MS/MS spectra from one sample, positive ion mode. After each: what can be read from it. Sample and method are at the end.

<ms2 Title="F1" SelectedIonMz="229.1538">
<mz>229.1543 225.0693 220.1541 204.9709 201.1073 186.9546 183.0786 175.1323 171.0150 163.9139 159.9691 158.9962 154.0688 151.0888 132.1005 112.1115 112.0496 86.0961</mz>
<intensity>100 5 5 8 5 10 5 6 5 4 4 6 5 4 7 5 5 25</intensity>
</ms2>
The ion is C11H21N2O3+. A better scan would help confirm this. RT 0.8 min.

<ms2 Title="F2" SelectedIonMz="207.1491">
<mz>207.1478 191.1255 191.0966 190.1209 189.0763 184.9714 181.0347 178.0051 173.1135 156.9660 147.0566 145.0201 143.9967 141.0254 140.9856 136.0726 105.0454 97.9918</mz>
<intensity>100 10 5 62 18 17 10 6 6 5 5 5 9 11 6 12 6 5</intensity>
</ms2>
The ion is C12H19N2O+. A better scan would help confirm this. RT 1.1 min.

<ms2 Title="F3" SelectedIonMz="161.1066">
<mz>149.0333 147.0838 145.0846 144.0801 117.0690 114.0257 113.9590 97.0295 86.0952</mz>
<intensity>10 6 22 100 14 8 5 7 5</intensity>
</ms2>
Tentatively Tryptamine, NCCc1c[nH]c2ccccc12 (C10H12N2, [M+H]+). A better scan would help confirm this. RT 1.2 min.
Ranked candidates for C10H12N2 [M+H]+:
  Tryptamine, NCCc1c[nH]c2ccccc12 62%
  none of these 38%
Peak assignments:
  m/z 144.0801 C10H10N+
  m/z 117.0690 C9H9+

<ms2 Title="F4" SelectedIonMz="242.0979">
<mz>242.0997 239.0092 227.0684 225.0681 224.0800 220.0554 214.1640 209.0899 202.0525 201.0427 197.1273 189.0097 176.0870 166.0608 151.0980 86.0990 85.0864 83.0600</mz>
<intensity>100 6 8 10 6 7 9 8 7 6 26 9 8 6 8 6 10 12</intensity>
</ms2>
No confident match or formula. RT 0.6 min.

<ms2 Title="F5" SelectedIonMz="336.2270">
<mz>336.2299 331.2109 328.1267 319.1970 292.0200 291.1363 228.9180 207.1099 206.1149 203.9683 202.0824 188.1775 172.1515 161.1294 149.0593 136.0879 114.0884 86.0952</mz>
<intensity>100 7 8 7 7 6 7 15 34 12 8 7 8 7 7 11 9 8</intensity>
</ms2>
Ion formula probably C18H30N3O3+. A better scan would help confirm this. RT 1.3 min.

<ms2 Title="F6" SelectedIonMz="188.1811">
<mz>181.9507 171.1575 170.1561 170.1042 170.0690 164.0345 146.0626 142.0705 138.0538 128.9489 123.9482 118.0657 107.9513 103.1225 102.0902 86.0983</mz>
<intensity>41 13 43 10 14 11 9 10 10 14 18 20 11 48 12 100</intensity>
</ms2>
No confident match or formula. RT 1.1 min.

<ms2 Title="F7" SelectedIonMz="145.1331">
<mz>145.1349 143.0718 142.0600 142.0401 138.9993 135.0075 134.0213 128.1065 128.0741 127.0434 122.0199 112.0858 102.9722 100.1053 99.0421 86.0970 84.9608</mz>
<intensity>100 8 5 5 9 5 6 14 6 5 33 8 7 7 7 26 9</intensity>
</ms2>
The ion is C7H17N2O+. A better scan would help confirm this. RT 0.8 min.

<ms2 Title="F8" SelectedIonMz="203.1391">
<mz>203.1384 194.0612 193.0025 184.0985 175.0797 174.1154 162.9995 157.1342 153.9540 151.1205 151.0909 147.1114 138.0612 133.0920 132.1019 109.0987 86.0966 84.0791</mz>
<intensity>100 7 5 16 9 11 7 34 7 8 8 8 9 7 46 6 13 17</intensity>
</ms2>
Ion C9H19N2O3+, likely [M+H]+ of C9H18N2O3; structure open. RT 0.6 min.

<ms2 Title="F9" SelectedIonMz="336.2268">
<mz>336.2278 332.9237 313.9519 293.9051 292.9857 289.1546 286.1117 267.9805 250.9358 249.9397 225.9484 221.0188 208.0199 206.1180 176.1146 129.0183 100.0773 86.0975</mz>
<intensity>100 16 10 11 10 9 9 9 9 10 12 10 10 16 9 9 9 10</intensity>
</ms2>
Ion formula probably C18H30N3O3+. A better scan would help confirm this. RT 1.3 min.

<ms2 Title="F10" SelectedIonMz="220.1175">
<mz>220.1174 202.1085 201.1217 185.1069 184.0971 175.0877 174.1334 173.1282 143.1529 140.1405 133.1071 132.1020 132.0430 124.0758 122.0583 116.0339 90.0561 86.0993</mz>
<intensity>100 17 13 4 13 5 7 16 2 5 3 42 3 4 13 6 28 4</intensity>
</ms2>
The ion is C9H18NO5+. A better scan would help confirm this. RT 0.6 min.

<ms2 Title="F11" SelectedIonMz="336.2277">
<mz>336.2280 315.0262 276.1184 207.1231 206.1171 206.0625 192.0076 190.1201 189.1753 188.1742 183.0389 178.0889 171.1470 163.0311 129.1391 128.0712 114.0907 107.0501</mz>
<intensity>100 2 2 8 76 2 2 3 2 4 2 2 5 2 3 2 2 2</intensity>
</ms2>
Ion C18H30N3O3+, likely [M+H]+ of C18H29N3O3; structure open. A better scan would help confirm this. RT 1.4 min.
Peak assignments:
  m/z 336.2280 precursor
  m/z 206.1171 C12H16NO2+

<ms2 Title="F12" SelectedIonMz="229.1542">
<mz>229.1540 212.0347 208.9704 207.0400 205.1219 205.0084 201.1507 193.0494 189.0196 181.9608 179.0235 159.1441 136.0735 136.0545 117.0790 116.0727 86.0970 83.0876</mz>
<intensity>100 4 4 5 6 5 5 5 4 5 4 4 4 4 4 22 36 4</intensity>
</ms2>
Ion C11H21N2O3+, likely [M+H]+ of C11H20N2O3; structure open. RT 0.8 min.

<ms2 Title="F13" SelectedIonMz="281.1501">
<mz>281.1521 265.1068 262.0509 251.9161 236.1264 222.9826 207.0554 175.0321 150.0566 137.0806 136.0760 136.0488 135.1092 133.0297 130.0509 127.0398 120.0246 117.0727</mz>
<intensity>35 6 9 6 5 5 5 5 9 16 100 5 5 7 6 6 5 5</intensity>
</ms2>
[M+H]+ of C14H20N2O4; a weak lead is Tyrosyl-Valine, CC(C)C(NC(=O)C(N)Cc1ccc(O)cc1)C(=O)O or something close to it. Likely class: Carboxylic acids and derivatives. RT 0.7 min.
Ranked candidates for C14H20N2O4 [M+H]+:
  Tyrosyl-Valine, CC(C)C(NC(=O)C(N)Cc1ccc(O)cc1)C(=O)O 20%
  none of these 80%
Peak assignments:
  m/z 281.1521 precursor
  m/z 136.0760 C8H10NO+
  m/z 127.0398 C6H7O3+

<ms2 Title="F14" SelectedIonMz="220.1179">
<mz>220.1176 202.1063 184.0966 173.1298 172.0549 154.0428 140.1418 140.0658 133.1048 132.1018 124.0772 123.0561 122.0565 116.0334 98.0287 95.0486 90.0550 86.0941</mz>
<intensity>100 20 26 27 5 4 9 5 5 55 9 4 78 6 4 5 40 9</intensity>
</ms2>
Likely pantothenic acid, CC(C)(CO)C(O)C(=O)NCCC(=O)O (C9H17NO5, [M+H]+). Likely class: Organooxygen compounds. A better scan would help confirm this. RT 0.6 min.
Ranked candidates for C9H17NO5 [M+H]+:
  pantothenic acid, CC(C)(CO)C(O)C(=O)NCCC(=O)O 84%
  none of these 16%
Peak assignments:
  m/z 220.1176 precursor
  m/z 184.0966 C9H14NO3+
  m/z 132.1018 C6H14NO2+
  m/z 116.0334 C4H6NO3+
  m/z 95.0486 C6H7O+
  m/z 90.0550 C3H8NO2+

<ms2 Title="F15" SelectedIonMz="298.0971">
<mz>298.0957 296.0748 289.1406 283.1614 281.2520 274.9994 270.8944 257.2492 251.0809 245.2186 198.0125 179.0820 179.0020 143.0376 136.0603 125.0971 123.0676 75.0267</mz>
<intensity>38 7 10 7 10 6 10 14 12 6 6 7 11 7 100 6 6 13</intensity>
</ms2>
Ion formula probably C11H16N5O3S+. RT 1.0 min.

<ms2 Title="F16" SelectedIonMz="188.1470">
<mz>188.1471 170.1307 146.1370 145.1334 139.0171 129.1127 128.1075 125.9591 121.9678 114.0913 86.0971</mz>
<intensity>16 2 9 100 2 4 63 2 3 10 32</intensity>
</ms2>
Unassigned. RT 0.8 min.

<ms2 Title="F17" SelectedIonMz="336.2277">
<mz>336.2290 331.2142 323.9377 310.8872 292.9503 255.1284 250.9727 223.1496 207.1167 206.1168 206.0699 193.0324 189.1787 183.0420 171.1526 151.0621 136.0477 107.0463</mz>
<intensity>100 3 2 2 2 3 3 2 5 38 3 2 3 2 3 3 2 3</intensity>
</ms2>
Ion C18H30N3O3+, likely [M+H]+ of C18H29N3O3; structure open. Likely class: Phenols. A better scan would help confirm this. RT 1.3 min.
Ranked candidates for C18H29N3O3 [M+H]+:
  CC(=O)NCCCCNCCCNC(=O)CCc1ccc(O)cc1 (in silico) 20%
  none of these 80%
Peak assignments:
  m/z 336.2290 precursor
  m/z 207.1167 C16H15+
  m/z 206.1168 C12H16NO2+

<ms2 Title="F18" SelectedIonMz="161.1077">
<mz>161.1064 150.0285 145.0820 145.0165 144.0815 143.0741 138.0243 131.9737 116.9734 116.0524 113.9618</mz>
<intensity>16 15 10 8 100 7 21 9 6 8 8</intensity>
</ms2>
Tentatively Tryptamine, NCCc1c[nH]c2ccccc12 (C10H12N2, [M+H]+). A better scan would help confirm this. RT 1.2 min.
Ranked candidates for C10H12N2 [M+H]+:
  Tryptamine, NCCc1c[nH]c2ccccc12 64%
  none of these 36%
Peak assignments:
  m/z 161.1064 precursor
  m/z 144.0815 C10H10N+

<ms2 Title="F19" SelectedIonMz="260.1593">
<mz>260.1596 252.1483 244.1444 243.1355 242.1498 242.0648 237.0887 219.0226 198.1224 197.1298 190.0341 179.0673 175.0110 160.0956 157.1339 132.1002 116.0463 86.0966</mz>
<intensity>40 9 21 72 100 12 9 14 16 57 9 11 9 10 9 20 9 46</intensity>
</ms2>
The ion is C11H22N3O4+. A better scan would help confirm this. RT 0.6 min.

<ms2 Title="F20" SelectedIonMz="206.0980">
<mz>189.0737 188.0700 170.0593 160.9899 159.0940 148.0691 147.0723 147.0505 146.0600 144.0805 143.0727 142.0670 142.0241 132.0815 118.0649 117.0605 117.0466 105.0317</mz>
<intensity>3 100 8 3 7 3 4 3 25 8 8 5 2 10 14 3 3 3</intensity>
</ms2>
Fragments with one fitting formula: 144.0805 C10H10N+, 118.0649 C8H8N+. RT 0.9 min.

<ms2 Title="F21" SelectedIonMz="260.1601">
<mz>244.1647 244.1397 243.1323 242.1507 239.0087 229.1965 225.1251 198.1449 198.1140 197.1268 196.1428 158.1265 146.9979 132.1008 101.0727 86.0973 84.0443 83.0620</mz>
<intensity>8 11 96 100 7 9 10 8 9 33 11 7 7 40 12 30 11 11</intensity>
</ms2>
The ion is C11H22N3O4+. A better scan would help confirm this. RT 0.6 min.

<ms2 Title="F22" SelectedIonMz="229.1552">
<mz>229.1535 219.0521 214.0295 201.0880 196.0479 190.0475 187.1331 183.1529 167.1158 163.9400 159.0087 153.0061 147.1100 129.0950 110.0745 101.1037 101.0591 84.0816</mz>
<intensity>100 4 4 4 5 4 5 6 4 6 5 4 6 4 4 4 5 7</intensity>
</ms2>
Ion formula probably C11H21N2O3+. A better scan would help confirm this. RT 0.7 min.

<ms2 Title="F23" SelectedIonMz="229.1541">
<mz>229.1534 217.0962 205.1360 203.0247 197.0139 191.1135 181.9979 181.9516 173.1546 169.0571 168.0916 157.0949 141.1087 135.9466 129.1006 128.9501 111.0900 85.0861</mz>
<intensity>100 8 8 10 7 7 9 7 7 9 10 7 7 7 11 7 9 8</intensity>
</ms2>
Ion formula probably C11H21N2O3+. A better scan would help confirm this. RT 0.7 min.

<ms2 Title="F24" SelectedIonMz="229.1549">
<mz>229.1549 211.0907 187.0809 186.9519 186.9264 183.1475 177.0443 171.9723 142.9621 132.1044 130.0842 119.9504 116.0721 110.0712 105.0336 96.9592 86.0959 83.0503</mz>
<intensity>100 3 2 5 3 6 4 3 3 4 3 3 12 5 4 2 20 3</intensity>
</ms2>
Ion C11H21N2O3+, likely [M+H]+ of C11H20N2O3; structure open. RT 0.8 min.

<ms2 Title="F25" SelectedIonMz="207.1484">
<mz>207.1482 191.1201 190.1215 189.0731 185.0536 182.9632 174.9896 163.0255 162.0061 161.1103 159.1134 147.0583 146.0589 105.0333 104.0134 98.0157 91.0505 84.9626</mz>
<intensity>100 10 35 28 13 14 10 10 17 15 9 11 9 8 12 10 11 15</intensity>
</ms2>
The ion is C12H19N2O+. A better scan would help confirm this. RT 1.0 min.

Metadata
Species: Homo sapiens
MS platform: impact
Material: feces
Time: day 12
Clinical group: healthy
Extract: ethanol-water (9:1)
Method: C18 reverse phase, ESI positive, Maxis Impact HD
Dataset: Malawi Legume Study
Keywords: Stool, metabolomics
